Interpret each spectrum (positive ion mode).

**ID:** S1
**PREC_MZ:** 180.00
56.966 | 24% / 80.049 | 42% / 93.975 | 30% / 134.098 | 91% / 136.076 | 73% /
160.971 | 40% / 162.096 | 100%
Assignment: Likely inorganic or metal-containing ion. This scan alone may not settle the call. Estimated probability 0.78. RT 6.2 min.

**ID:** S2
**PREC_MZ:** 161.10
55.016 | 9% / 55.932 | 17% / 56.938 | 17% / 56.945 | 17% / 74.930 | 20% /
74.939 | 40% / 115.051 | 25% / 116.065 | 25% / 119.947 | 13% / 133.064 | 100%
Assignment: Likely inorganic or metal-containing ion. This scan alone may not settle the call. Estimated probability 0.78. RT 6.2 min.

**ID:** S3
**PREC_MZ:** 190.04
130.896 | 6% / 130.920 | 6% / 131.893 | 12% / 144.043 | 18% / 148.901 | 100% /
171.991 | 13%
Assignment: Likely inorganic or metal-containing ion. Estimated probability 0.80. RT 6.2 min.

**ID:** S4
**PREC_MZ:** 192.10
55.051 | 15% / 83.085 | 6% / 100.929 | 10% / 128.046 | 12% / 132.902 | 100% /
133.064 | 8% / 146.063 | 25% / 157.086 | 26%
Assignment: Likely inorganic or metal-containing ion. This scan alone may not settle the call. Estimated probability 0.78. RT 6.2 min.

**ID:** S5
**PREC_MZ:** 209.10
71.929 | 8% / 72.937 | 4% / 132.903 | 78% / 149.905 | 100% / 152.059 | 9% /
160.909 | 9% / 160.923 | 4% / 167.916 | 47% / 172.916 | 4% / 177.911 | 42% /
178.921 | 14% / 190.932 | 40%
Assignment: Likely inorganic or metal-containing ion. Estimated probability 0.80. RT 6.2 min.

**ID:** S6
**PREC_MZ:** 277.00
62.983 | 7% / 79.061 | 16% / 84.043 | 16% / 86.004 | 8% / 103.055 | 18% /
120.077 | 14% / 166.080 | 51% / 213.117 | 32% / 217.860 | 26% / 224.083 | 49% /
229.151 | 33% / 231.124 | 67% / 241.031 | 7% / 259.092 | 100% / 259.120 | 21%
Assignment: Likely inorganic or metal-containing ion. This scan alone may not settle the call. Estimated probability 0.78. RT 6.2 min.

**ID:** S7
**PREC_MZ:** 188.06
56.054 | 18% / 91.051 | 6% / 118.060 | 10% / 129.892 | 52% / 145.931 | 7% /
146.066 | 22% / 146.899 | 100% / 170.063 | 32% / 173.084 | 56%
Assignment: Likely inorganic or metal-containing ion. This scan alone may not settle the call. Estimated probability 0.78. RT 6.2 min.

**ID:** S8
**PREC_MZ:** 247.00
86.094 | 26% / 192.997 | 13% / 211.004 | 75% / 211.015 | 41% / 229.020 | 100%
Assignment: Likely inorganic or metal-containing ion. This scan alone may not settle the call. Estimated probability 0.78. RT 6.2 min.

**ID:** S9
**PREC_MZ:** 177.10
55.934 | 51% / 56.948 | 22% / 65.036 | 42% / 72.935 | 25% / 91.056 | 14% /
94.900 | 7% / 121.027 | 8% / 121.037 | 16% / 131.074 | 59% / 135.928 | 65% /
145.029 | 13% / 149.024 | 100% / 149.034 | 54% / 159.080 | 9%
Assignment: Likely inorganic or metal-containing ion. This scan alone may not settle the call. Estimated probability 0.78. RT 6.2 min.

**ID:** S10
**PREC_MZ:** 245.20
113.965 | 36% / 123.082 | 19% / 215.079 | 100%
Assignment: Likely inorganic or metal-containing ion. This scan alone may not settle the call. Estimated probability 0.78. RT 6.2 min.

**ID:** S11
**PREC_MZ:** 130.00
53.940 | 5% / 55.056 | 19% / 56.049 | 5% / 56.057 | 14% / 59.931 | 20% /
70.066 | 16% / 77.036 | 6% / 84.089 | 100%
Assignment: Likely inorganic or metal-containing ion. This scan alone may not settle the call. Estimated probability 0.78. RT 6.2 min.

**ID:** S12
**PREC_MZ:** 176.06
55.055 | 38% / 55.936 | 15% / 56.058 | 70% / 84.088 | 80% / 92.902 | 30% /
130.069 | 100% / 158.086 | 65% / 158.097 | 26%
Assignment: Likely inorganic or metal-containing ion. This scan alone may not settle the call. Estimated probability 0.78. RT 6.2 min.

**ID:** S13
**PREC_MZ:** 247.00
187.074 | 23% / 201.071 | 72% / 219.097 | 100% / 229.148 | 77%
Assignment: Likely inorganic or metal-containing ion. This scan alone may not settle the call. Estimated probability 0.78. RT 6.2 min.

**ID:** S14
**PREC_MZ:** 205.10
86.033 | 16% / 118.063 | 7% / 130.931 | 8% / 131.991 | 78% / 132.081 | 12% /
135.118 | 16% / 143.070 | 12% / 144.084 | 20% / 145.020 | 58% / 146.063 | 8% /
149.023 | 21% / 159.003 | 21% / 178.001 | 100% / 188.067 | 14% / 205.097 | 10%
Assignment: No annotation. RT 6.2 min.

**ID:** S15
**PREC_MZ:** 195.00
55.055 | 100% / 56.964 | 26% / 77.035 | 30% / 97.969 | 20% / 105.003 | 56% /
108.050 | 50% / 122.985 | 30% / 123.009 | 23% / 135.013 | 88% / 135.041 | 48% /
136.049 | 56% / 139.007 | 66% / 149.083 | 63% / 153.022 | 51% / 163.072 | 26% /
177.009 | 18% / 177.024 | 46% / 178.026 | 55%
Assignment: No annotation. RT 6.2 min.

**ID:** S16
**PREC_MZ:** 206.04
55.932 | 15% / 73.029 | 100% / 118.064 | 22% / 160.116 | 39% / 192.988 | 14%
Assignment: Likely siloxane background ion. This scan alone may not settle the call. Estimated probability 0.93. RT 6.2 min.

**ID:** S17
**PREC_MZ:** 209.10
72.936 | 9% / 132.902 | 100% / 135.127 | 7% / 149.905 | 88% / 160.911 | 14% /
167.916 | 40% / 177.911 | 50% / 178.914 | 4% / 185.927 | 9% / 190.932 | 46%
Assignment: Likely inorganic or metal-containing ion. Estimated probability 0.80. RT 6.2 min.

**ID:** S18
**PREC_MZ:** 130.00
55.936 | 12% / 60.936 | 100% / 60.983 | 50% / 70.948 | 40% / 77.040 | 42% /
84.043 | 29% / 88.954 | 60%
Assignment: Likely inorganic or metal-containing ion. This scan alone may not settle the call. Estimated probability 0.78. RT 6.2 min.

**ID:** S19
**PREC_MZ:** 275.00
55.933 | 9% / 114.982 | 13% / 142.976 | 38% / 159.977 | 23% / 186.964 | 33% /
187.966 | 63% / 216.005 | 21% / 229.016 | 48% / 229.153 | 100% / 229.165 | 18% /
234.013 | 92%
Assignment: Likely inorganic or metal-containing ion. This scan alone may not settle the call. Estimated probability 0.78. RT 6.2 min.

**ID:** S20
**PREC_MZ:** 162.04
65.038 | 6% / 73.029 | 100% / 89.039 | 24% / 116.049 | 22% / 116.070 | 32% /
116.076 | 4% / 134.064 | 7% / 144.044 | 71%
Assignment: Fragments with one fitting formula: 73.029 C3H5O2+. RT 6.2 min.

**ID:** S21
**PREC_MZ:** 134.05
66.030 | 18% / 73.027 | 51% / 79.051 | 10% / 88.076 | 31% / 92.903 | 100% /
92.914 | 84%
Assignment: Likely inorganic or metal-containing ion. This scan alone may not settle the call. Estimated probability 0.78. RT 6.2 min.

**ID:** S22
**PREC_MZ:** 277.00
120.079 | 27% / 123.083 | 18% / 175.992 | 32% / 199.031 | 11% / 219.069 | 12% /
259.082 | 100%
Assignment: Likely inorganic or metal-containing ion. This scan alone may not settle the call. Estimated probability 0.78. RT 6.2 min.

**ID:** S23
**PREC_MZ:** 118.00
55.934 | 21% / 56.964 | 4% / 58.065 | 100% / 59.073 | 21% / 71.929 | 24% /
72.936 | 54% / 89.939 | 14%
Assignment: Likely inorganic or metal-containing ion. Estimated probability 0.80. RT 6.2 min.

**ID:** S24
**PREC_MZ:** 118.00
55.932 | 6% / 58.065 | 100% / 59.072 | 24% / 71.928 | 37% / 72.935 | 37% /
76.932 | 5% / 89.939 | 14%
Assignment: Likely inorganic or metal-containing ion. Estimated probability 0.80. RT 6.2 min.

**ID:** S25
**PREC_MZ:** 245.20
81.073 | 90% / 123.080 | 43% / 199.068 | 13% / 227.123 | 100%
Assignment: Likely inorganic or metal-containing ion. This scan alone may not settle the call. Estimated probability 0.78. RT 6.2 min.

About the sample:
Organism or sample type: Mus musculus
MS platform: ABI Sciex 5600 TripleTOF
Preparation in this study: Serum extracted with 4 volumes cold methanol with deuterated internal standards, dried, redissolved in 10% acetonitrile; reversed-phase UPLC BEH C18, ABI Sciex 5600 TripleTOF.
Genotype: Ahr heterozygous (Ahr+/-)
Treatment: none (chow diet)
Material: serum
This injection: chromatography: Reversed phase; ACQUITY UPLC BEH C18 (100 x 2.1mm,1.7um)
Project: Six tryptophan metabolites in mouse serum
